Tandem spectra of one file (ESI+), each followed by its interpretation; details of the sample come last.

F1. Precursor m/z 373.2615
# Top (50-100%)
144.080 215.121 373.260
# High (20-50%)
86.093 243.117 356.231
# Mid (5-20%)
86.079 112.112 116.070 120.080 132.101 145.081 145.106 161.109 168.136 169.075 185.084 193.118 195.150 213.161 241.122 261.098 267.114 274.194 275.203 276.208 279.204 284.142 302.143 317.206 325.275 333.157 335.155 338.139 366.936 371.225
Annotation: Ion formula probably C21H33N4O2+. This scan alone may not settle the call. Eluted at 224 s.

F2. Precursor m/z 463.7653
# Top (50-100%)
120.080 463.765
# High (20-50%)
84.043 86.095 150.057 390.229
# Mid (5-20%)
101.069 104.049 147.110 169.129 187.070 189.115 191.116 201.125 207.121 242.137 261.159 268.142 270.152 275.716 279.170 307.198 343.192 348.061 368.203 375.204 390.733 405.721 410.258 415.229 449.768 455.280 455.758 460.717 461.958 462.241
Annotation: Small ions: 120.080 C8H10N+, 104.049 C7H6N+. Commonly read as 120.080 (phenylalanine immonium), though other structures fit. Formula: undetermined. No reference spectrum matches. Eluted at 225 s.

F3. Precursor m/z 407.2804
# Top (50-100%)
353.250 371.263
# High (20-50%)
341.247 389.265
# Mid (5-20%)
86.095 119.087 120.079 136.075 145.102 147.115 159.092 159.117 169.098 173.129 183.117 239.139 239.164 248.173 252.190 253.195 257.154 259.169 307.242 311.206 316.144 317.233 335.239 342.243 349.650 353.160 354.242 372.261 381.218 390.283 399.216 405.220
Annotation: Small ions: 136.075 C8H10NO+. Formula: undetermined. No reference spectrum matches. Eluted at 228 s.

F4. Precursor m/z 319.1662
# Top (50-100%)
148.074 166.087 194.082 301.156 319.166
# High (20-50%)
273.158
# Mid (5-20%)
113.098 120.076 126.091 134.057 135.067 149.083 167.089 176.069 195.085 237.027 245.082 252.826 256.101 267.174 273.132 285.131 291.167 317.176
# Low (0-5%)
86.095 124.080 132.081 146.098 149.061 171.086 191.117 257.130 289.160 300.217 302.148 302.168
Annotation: The ion is C17H23N2O4+. This scan alone may not settle the call. Eluted at 229 s.

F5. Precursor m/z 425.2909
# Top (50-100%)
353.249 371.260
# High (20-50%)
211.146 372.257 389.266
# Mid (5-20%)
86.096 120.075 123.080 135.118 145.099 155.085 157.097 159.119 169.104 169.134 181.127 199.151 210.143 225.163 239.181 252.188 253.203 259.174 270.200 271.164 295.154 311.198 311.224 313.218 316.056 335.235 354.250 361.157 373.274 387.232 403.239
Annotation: Small ions: 157.097 C7H13N2O2+, 155.085 C12H11+, 123.080 C8H11O+, 86.096 C5H12N+. Commonly read as 86.096 (leucine or isoleucine immonium), though other structures fit. Formula: undetermined. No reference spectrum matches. Eluted at 229 s.

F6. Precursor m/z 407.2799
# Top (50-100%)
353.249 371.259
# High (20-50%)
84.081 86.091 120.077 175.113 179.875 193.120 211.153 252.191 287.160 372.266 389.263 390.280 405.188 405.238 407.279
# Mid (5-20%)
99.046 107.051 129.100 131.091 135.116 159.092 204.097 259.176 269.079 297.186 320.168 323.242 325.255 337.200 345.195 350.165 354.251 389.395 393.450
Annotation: Small ions: 135.116 C10H15+, 84.081 C5H10N+. Commonly read as 84.081 (lysine or pipecolate immonium), though other structures fit. Formula: undetermined. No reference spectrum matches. Eluted at 230 s.

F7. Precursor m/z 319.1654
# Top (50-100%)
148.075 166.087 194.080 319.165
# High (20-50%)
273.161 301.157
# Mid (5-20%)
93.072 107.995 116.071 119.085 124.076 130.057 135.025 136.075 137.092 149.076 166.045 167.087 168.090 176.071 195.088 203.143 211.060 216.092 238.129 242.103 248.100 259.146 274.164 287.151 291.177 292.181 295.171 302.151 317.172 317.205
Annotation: Ion formula probably C17H23N2O4+. This scan alone may not settle the call. Eluted at 230 s.

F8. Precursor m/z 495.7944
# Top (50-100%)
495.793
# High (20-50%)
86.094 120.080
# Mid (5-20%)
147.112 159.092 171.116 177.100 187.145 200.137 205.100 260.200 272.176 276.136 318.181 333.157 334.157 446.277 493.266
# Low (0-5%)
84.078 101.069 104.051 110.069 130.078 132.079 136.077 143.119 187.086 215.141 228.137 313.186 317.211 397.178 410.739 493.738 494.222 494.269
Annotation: Small ions: 171.116 C13H15+, 159.092 C10H11N2+, 147.112 C6H15N2O2+, 120.080 C8H10N+. Commonly read as 159.092 (tryptophan immonium), 120.080 (phenylalanine immonium), though other structures fit. Formula: undetermined. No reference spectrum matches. Eluted at 234 s.

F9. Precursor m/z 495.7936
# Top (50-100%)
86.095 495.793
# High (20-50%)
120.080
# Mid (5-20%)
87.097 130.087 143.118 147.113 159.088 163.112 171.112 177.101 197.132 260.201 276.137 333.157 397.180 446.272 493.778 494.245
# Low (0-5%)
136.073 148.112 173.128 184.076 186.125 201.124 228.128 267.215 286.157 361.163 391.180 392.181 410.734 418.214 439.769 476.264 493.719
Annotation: Small ions: 173.128 C8H17N2O2+, 171.112 C8H15N2O2+, 143.118 C7H15N2O+, 120.080 C8H10N+. Commonly read as 120.080 (phenylalanine immonium), though other structures fit. Formula: undetermined. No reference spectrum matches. Eluted at 234 s.

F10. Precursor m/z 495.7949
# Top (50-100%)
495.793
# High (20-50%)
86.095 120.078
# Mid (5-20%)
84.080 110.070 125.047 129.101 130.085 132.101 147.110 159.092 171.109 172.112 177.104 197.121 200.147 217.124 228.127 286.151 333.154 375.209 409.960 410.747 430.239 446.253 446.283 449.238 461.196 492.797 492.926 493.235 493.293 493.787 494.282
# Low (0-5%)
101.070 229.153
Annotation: Small ions: 159.092 C10H11N2+, 101.070 C4H9N2O+. Commonly read as 159.092 (tryptophan immonium), though other structures fit. Formula: undetermined. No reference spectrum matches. Eluted at 236 s.

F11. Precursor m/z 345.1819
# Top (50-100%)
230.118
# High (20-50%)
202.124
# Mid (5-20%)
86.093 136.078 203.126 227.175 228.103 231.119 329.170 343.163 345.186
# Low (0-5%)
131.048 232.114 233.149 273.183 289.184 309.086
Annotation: Ion formula probably C19H25N2O4+. This scan alone may not settle the call. Eluted at 238 s.

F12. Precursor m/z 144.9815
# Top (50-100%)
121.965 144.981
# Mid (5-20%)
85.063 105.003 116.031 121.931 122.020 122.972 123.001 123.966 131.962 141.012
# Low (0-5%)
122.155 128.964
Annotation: Likely inorganic or metal-containing ion. Eluted at 238 s.

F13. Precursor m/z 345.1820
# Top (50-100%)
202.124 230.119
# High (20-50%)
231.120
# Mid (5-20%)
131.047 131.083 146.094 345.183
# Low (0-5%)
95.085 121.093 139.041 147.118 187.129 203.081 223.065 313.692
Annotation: The ion is C19H25N2O4+. This scan alone may not settle the call. Eluted at 239 s.

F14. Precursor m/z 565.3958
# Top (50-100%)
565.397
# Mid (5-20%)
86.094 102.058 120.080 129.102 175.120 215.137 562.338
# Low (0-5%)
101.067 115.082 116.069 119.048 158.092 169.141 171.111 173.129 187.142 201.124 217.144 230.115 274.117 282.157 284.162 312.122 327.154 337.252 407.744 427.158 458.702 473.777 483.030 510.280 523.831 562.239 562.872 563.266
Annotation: Small ions: 158.092 C6H12N3O2+, 129.102 C6H13N2O+, 120.080 C8H10N+. Commonly read as 120.080 (phenylalanine immonium), though other structures fit. Formula: undetermined. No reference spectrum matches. Eluted at 240 s.

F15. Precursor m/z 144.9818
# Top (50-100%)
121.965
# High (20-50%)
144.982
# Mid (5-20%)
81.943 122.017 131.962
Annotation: Likely inorganic or metal-containing ion. This scan alone may not settle the call. Eluted at 240 s.

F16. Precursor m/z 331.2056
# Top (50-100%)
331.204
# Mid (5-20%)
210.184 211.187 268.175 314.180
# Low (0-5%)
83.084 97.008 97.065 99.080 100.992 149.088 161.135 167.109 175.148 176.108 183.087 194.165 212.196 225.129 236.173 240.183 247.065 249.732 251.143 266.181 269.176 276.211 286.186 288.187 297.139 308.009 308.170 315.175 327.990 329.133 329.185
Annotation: Small ions: 99.080 C6H11O+, 97.065 C6H9O+. Formula: undetermined. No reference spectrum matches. Eluted at 241 s.

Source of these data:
Organism: Mus musculus
Instrument: maXis
Preparation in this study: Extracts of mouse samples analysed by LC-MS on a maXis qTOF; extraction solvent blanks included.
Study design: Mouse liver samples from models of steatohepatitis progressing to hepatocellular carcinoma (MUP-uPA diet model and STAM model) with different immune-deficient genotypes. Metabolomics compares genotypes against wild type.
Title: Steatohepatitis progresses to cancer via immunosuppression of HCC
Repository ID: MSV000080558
